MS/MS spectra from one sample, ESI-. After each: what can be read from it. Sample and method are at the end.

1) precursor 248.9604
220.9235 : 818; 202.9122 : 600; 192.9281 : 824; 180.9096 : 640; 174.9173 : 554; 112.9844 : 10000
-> Reads as inorganic or metal-containing ion. RT = 274 s

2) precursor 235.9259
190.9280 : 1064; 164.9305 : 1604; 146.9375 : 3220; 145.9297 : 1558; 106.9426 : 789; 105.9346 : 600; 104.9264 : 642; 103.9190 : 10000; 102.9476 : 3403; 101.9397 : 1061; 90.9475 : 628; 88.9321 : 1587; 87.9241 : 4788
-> Reads as inorganic or metal-containing ion. RT = 284 s

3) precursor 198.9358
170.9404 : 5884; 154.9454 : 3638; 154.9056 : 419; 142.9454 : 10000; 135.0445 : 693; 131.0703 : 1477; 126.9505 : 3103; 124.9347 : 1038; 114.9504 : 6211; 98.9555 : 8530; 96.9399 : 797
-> Reads as inorganic or metal-containing ion. RT = 266 s

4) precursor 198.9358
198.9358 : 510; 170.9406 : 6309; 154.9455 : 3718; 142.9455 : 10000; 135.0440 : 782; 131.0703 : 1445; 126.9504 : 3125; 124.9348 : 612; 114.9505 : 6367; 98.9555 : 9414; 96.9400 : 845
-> Reads as inorganic or metal-containing ion. RT = 276 s

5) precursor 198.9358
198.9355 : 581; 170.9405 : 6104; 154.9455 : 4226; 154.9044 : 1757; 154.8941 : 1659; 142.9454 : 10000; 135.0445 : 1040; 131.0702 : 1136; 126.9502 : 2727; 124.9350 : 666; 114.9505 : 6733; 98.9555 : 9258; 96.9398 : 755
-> Reads as inorganic or metal-containing ion. RT = 245 s

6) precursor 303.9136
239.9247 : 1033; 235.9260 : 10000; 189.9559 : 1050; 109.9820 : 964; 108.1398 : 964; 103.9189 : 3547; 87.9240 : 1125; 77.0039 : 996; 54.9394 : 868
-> Reads as inorganic or metal-containing ion. RT = 256 s

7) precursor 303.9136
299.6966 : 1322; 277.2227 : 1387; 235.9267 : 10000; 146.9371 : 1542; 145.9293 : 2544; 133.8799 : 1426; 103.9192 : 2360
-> Reads as inorganic or metal-containing ion. RT = 266 s

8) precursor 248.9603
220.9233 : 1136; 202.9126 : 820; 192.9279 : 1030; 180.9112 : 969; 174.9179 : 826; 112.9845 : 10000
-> Reads as inorganic or metal-containing ion. RT = 263 s

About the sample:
Organism: Homo sapiens
Instrument: Thermo Q Exactive HF hybrid Orbitrap
Preparation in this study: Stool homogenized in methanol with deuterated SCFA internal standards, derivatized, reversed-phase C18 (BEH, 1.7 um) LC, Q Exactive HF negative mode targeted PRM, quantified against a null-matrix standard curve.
Study design: Targeted LC-MS/MS of short chain fatty acids in stool from children at high risk of peanut allergy. Stool was sampled in infancy and again in mid-childhood, and children were grouped by whether they developed peanut allergy by mid-childhood.
Clinical group: no peanut allergy
Method: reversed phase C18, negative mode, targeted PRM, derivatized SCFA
Time: mid-childhood
Material: stool
Title: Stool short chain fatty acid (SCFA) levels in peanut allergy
